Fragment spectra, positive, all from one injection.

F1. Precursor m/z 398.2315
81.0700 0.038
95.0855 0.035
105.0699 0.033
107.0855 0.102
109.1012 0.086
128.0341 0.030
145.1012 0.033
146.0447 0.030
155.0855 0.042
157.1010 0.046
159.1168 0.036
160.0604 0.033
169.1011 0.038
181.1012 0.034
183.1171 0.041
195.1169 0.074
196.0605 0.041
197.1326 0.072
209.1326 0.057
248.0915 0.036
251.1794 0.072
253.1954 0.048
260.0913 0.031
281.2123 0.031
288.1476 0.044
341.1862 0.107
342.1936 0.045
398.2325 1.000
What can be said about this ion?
Low-mass fragments fit 169.1011 C13H13+, 159.1168 C12H15+, 157.1010 C12H13+, 155.0855 C12H11+, 128.0341 C5H6NO3+, 109.1012 C8H13+, 107.0855 C8H11+, 105.0699 C8H9+, 95.0855 C7H11+, 81.0700 C6H9+. Formula: undetermined. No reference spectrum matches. RT 263 s.

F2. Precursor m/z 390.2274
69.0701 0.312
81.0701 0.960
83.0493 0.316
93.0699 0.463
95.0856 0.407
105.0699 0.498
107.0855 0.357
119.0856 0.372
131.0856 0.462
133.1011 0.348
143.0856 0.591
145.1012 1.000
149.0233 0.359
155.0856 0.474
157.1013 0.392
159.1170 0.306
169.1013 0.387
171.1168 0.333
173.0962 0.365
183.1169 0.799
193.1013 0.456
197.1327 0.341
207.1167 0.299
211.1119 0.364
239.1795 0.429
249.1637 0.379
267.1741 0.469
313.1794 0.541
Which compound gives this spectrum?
Tentatively C=C(C)C=CCC1C(=O)OC(OC(C)=O)C2C(C=O)=CCC=C(C)CCC12 or a related isomer (C22H28O5, [M+NH4]+). RT 263 s.
Possible structures for C22H28O5 [M+NH4]+ (probability): C=C(C)C=CCC1C(=O)OC(OC(C)=O)C2C(C=O)=CCC=C(C)CCC12 (0.32); none of these (0.68)
Annotated peaks: 69.0701 C5H9+; 81.0701 C6H9+; 83.0493 C5H7O+; 93.0699 C7H9+; 95.0856 C7H11+; 105.0699 C8H9+; 107.0855 C8H11+; 119.0856 C9H11+; 133.1011 C10H13+; 143.0856 C11H11+; 149.0233 C8H5O3+; 155.0856 C12H11+; 157.1013 C12H13+; 159.1170 C12H15+; 169.1013 C13H13+; 171.1168 C13H15+; 173.0962 C12H13O+; 183.1169 C14H15+; 193.1013 C15H13+; 197.1327 C15H17+; 207.1167 C16H15+; 211.1119 C15H15O+; 239.1795 C18H23+; 249.1637 C19H21+; 267.1741 C19H23O+; 313.1794 C20H25O3+ loss of C2H7NO2

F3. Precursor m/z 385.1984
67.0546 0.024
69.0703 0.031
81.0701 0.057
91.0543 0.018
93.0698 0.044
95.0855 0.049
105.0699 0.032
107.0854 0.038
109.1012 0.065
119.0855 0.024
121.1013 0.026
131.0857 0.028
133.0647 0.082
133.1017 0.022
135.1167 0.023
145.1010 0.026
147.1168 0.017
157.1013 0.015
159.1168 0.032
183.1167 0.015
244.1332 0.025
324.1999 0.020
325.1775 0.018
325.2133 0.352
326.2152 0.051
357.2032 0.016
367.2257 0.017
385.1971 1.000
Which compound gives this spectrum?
Likely formula C21H30O5 ([M+Na]+, ion C21H30NaO5+). RT 262 s.
Annotated peaks: 67.0546 C5H7+; 69.0703 C5H9+; 81.0701 C6H9+; 91.0543 C7H7+; 93.0698 C7H9+; 95.0855 C7H11+; 105.0699 C8H9+; 107.0854 C8H11+; 109.1012 C8H13+; 119.0855 C9H11+; 121.1013 C9H13+; 133.0647 C9H9O+; 133.1017 C10H13+; 135.1167 C10H15+; 147.1168 C11H15+; 157.1013 C12H13+; 159.1168 C12H15+; 183.1167 C14H15+; 325.1775 C19H26NaO3+ loss of C2H4O2; 357.2032 C20H30NaO4+ loss of CO; 385.1971 precursor

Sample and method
Source given for the study: environmental samples
Acquired on: Q Exactive
Preparation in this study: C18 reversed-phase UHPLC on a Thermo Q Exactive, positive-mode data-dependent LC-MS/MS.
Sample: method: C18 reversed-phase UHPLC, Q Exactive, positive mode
Title: EMP 500 Metabolomics
Accession: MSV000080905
